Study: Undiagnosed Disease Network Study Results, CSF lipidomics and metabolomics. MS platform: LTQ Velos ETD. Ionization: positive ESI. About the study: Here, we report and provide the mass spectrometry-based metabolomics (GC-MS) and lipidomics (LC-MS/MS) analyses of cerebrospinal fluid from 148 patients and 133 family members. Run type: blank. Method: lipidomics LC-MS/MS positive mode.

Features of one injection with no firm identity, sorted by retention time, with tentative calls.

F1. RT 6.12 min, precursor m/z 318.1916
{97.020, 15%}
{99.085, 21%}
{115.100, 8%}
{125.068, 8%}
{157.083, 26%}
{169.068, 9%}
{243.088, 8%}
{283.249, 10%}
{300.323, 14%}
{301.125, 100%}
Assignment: Ion formula C15H28NO6+; adduct and structure open. This scan alone may not settle the call. Some main peaks are unassigned, so the spectrum may be mixed.

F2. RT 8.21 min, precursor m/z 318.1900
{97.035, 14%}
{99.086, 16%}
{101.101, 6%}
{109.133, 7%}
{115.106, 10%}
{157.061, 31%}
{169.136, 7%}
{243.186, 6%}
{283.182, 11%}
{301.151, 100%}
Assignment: Ion formula C15H28NO6+; adduct and structure open. This scan alone may not settle the call.

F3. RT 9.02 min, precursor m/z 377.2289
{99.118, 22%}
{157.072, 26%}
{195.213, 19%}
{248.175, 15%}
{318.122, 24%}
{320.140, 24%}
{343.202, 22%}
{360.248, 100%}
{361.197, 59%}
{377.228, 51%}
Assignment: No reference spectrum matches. No formula scored well. Fragments with one fitting formula: 99.118 C7H15+.

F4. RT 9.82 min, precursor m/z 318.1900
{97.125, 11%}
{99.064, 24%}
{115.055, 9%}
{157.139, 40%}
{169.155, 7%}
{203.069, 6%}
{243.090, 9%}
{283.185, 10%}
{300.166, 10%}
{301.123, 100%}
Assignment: Ion formula C15H28NO6+; adduct and structure open. This scan alone may not settle the call. Some main peaks are unassigned, so the spectrum may be mixed.

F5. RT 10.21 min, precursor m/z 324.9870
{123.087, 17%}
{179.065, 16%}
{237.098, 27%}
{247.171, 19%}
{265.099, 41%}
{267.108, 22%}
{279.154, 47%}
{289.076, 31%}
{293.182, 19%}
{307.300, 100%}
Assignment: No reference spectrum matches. No formula scored well.

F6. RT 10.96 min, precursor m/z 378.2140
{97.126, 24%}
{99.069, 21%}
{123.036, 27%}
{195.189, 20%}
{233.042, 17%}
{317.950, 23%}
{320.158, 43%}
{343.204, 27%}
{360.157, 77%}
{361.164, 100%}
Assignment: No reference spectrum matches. No formula scored well.

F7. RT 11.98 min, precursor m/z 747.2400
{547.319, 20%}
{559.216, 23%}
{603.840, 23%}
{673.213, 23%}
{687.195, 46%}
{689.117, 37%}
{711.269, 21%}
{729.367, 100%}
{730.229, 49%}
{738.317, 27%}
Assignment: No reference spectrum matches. No formula scored well. Neutral losses: HCl to 711.269.

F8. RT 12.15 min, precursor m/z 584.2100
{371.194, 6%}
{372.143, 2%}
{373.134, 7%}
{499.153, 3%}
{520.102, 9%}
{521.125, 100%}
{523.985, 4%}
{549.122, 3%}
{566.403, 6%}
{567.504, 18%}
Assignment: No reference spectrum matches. Formula candidates: C28H35NNaO11+, score 0.13.

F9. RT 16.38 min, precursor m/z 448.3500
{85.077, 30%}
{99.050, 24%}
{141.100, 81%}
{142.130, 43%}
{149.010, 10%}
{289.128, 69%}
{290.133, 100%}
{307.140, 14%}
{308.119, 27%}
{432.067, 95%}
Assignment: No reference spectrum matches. No formula scored well. Fragments with one fitting formula: 85.077 C4H9N2+.

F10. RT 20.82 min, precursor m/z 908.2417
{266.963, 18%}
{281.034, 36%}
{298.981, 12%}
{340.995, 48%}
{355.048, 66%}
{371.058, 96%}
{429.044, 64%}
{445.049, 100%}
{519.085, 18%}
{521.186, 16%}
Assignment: Reads as siloxane background ion. This scan alone may not settle the call.
